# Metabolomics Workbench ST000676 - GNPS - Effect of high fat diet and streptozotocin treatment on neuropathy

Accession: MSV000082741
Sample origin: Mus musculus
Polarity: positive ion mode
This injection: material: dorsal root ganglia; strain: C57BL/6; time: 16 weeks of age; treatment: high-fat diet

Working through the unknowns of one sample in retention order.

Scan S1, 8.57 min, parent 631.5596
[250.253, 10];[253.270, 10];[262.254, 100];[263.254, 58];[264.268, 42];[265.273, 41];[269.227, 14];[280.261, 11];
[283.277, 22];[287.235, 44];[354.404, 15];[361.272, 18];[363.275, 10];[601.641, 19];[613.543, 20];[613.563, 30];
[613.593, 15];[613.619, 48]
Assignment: Best ion formula, uncertain: C41H75O4+. This scan alone may not settle the call.

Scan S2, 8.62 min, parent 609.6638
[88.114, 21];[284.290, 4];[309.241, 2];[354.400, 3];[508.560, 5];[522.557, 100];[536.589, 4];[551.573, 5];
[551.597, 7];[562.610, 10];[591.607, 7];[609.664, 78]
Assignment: Reads as inorganic or metal-containing ion. Estimated probability 0.80.

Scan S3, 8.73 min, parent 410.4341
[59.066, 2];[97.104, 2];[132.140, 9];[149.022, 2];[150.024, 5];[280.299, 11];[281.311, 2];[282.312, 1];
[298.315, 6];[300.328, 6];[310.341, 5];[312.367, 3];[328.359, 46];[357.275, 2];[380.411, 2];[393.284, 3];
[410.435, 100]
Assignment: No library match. Formula candidates: C27H56NO+ (score 0.55, explains 35%). The first would be C27H55NO as [M+H]+. Assuming C27H56NO+: fragment formulas: 328.359 C21H46NO+, 300.328 C19H42NO+, 280.299 C19H38N+.

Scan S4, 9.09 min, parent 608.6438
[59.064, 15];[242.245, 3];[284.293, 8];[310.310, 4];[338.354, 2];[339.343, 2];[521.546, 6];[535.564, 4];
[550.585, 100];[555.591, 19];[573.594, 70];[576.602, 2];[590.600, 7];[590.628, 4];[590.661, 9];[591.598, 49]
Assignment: Reads as inorganic or metal-containing ion. Estimated probability 0.80.

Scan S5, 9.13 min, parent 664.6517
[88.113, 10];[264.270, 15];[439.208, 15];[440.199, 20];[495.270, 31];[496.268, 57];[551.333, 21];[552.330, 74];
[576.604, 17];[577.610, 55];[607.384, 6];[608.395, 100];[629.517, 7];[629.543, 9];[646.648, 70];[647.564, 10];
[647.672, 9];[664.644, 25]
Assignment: Composition C43H86NO3+; not identified further.

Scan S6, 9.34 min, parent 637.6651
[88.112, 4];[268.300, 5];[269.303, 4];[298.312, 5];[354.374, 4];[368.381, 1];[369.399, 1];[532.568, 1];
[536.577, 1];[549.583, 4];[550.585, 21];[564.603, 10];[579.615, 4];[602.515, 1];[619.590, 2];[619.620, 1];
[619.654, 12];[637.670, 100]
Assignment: Best ion formula, uncertain: C42H86NO2+. The selected precursor is its M+1 isotope peak.

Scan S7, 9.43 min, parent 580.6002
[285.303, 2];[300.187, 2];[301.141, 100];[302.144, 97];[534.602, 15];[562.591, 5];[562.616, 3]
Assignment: Best ion formula, uncertain: C38H78NO2+.

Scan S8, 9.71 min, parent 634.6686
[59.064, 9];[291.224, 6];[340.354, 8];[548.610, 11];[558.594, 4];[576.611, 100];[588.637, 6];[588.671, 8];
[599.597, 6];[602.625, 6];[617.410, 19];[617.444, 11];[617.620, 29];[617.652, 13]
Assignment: Reads as inorganic or metal-containing ion. Estimated probability 0.80.

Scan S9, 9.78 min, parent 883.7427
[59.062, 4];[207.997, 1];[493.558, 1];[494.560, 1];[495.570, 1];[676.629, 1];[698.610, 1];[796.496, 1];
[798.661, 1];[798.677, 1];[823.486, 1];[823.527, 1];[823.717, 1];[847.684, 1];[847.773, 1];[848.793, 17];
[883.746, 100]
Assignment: Best ion formula, uncertain: C55H99N2O6+. Another ion of the same compound would help confirm this.

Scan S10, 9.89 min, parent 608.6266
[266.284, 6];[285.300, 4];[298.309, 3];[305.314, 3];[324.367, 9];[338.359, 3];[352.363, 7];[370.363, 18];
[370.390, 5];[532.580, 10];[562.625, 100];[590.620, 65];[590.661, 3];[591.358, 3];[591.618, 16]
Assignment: Ion C40H82NO2+, likely [M+H]+ of C40H81NO2; structure open. This scan alone may not settle the call. Estimated probability 0.83.
Peak assignments: m/z 266.284 C18H36N+ | m/z 532.580 C37H74N+ (C3H8O2 lost) | m/z 562.625 C39H80N+ (CH2O2 lost) | m/z 590.620 C40H80NO+ (H2O lost)

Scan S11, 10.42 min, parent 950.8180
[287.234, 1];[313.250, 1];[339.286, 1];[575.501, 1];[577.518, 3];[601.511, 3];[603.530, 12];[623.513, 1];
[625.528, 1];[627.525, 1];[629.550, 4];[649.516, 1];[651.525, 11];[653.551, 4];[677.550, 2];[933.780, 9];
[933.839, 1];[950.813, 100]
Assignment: Composition C61H108NO6+; not identified further. Estimated probability 1.00.
Peak assignments: m/z 575.501 C37H67O4+ | m/z 577.518 C37H69O4+ | m/z 601.511 C38H67NO4+• | m/z 629.550 C41H73O4+ | m/z 649.516 C43H69O4+ | m/z 651.525 C42H69NO4+• | m/z 653.551 C43H73O4+ | m/z 677.550 C45H73O4+ | m/z 950.813 C61H108NO6+ (precursor)

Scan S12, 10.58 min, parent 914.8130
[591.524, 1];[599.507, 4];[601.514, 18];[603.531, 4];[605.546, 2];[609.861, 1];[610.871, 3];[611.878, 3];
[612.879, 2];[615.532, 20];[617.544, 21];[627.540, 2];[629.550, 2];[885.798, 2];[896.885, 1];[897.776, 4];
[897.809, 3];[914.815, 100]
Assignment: Composition C58H108NO6+; not identified further. This scan alone may not settle the call.

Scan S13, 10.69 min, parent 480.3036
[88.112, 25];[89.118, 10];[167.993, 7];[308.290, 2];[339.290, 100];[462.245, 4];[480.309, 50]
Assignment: Best ion formula, uncertain: C23H47NO7P+. Estimated probability 0.59.
Peak assignments: m/z 88.112 C5H14N+ | m/z 339.290 C21H39O3+ (C2H8NO4P lost) | m/z 480.309 C23H47NO7P+ (precursor)

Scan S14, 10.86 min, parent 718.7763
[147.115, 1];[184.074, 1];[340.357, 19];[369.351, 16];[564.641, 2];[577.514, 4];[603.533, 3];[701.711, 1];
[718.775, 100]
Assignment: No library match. Formula candidates: C49H100NO+ (score 0.69, explains 61%). Assuming C49H100NO+: main product ions: 564.641 C39H82N+, 340.357 C22H46NO+.

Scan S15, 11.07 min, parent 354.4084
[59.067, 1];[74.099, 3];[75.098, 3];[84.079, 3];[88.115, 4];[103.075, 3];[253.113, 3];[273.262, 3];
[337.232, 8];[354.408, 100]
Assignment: Best ion formula, uncertain: C24H52N+.

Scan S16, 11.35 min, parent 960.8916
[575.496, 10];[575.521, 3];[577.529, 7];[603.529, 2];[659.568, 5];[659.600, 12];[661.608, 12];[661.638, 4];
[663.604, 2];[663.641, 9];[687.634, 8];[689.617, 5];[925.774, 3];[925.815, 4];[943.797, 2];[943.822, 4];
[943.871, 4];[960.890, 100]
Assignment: Composition C61H118NO6+; not identified further.
